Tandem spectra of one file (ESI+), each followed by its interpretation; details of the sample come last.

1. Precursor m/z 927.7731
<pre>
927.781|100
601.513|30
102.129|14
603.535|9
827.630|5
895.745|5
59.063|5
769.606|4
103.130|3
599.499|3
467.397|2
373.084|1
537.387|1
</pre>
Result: Mass differences fit CH4O to 895.745. Fragments with one fitting formula: 102.129 C6H16N+. No formula scored well. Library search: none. Retention time: 9.8 min.

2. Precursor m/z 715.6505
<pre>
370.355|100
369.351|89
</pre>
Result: Tentative formulas, best first: C42H87N2O6+ 0.12. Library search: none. Retention time: 10.5 min.

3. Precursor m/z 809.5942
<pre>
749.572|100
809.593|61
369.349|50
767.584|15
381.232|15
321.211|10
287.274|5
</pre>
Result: Mass differences fit C2H2O to 767.584, C2H4O2 to 749.572. No formula scored well. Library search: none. Retention time: 11.1 min.

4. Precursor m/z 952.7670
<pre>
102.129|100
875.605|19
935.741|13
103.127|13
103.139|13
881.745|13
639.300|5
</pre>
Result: Mass differences fit NH3 to 935.741. Fragments with one fitting formula: 102.129 C6H16N+. No formula scored well. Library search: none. Retention time: 10.9 min.

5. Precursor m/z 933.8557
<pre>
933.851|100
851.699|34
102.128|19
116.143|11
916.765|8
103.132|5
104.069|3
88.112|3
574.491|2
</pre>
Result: Fragments with one fitting formula: 116.143 C7H18N+, 104.069 C4H10NO2+, 102.128 C6H16N+, 88.112 C5H14N+. No formula scored well. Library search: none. Retention time: 10.2 min.

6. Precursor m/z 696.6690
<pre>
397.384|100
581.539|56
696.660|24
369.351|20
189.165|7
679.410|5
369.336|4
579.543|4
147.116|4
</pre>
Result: A weak lead: CE 20:1, C47H82O2, [M+NH4]+. This scan alone may not settle the call. Retention time: 11.3 min.
Peak assignments: 147.116 C11H15+ | 189.165 C14H21+ | 369.351 C27H45+ | 397.384 C29H49+ | 696.660 C47H86NO2+ (precursor)

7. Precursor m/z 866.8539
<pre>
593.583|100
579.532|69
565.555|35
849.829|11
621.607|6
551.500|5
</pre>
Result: Best ion formula, uncertain: C55H112NO5+. Retention time: 11.5 min.
Peak assignments: 565.555 C37H73O3+ | 593.583 C39H77O3+ | 849.829 C55H109O5+ (loss of NH3)

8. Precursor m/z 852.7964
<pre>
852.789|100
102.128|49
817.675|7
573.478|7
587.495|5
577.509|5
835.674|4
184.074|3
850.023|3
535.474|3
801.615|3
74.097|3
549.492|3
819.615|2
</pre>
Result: Fragments with one fitting formula: 102.128 C6H16N+, 74.097 C4H12N+. No formula scored well. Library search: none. Retention time: 10.1 min.

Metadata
Organism or sample type: Homo sapiens
Study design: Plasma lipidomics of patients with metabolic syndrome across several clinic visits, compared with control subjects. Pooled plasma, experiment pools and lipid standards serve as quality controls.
Clinical group: metabolic syndrome
Time: visit 3
Material: plasma
Data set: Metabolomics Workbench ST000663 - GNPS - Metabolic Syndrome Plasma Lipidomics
Tags: Metabolomics Workbench, ST000663, MS analysis
MassIVE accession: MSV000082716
